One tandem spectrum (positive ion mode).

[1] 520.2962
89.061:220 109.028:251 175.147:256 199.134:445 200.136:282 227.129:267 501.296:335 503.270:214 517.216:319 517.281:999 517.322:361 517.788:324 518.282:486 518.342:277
Mass differences fit NH3 to 503.270. Fragments with one fitting formula: 109.028 C6H5O2+. It comes off at 4.1 min.
